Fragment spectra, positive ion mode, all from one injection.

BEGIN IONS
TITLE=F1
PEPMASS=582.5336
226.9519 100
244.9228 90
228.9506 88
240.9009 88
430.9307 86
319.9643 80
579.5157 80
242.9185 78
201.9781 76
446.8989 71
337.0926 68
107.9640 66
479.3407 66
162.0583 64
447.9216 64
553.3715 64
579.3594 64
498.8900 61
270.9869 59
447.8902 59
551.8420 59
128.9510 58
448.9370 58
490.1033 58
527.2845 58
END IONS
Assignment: Reads as inorganic or metal-containing ion. Observed at 534 s.

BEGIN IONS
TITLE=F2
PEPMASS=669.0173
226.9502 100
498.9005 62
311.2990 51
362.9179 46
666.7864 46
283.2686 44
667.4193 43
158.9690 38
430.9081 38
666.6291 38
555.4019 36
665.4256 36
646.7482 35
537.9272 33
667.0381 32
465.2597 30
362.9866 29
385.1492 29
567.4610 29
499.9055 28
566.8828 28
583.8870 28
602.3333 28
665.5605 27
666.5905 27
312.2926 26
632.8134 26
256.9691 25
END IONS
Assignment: Reads as inorganic or metal-containing ion. Observed at 599 s.

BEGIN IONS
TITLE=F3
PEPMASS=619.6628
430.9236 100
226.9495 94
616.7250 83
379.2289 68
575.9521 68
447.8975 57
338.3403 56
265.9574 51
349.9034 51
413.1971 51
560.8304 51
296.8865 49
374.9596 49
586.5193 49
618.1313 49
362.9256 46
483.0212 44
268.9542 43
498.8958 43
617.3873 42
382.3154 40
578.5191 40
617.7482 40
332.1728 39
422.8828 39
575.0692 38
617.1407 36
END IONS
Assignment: Reads as inorganic or metal-containing ion. Observed at 606 s.

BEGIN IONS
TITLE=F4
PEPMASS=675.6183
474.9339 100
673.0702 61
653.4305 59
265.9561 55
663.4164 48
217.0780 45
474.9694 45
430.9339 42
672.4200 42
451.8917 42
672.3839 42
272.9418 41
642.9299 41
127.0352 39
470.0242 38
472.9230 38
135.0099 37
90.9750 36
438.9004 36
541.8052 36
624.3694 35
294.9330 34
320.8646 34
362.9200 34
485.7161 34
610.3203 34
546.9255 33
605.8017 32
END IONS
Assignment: Reads as inorganic or metal-containing ion. Observed at 493 s.

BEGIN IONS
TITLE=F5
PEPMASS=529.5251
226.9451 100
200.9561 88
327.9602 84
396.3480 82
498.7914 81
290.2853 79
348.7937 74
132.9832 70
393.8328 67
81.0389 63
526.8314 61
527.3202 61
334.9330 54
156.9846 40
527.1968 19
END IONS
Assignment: Reads as inorganic or metal-containing ion. Observed at 495 s.

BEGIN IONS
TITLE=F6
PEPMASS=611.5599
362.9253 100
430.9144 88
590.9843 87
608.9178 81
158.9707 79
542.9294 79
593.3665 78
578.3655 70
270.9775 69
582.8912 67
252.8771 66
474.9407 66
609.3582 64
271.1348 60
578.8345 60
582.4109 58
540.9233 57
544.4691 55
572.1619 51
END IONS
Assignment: Reads as inorganic or metal-containing ion. Observed at 549 s.

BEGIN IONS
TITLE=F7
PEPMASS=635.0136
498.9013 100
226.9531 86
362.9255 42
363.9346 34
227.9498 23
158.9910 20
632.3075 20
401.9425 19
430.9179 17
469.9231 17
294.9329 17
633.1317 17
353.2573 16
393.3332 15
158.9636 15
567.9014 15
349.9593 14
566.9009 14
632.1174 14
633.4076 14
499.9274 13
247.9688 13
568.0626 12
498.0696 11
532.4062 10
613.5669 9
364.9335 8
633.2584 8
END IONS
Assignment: Reads as inorganic or metal-containing ion. Observed at 602 s.

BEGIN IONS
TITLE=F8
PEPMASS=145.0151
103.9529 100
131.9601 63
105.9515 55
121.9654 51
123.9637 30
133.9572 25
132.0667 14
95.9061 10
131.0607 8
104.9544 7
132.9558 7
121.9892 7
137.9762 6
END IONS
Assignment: Reads as inorganic or metal-containing ion. Observed at 515 s.

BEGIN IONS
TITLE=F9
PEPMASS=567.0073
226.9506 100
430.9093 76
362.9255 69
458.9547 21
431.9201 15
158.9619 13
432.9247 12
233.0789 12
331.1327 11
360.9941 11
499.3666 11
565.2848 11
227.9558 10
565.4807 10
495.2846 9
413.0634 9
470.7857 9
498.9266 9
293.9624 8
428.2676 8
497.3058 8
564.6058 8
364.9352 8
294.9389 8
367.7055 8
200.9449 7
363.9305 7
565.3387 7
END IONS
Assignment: Reads as inorganic or metal-containing ion. Observed at 584 s.

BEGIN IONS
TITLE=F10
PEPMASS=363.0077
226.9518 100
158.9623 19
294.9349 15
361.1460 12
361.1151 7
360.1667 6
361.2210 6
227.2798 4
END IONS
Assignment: Reads as inorganic or metal-containing ion. Observed at 535 s.

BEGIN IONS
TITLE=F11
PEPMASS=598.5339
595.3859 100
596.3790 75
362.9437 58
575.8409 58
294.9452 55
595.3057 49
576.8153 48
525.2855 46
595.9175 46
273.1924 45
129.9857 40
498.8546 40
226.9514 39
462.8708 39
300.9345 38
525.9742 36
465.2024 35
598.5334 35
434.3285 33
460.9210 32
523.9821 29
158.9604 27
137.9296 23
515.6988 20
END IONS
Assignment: Reads as inorganic or metal-containing ion. Observed at 512 s.

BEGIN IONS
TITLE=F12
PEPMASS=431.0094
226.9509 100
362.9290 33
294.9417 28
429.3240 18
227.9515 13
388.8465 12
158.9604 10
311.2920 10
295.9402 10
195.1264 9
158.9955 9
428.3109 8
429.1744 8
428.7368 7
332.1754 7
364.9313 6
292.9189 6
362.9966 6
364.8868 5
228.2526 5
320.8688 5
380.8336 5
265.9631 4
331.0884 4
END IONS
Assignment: Reads as inorganic or metal-containing ion. Observed at 544 s.

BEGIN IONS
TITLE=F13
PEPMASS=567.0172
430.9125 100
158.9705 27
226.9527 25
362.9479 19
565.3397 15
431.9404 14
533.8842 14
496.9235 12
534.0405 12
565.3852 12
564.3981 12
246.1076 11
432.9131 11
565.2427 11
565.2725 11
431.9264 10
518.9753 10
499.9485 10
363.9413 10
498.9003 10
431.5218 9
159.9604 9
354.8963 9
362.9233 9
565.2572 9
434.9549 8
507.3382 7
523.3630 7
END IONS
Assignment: Reads as inorganic or metal-containing ion. Observed at 532 s.

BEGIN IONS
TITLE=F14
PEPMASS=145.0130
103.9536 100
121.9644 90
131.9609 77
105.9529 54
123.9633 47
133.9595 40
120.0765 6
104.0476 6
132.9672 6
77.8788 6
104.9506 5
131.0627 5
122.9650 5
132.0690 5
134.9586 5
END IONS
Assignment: Reads as inorganic or metal-containing ion. Observed at 566 s.

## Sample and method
Source given for the study: Homo sapiens
Acquired on: maXis
Preparation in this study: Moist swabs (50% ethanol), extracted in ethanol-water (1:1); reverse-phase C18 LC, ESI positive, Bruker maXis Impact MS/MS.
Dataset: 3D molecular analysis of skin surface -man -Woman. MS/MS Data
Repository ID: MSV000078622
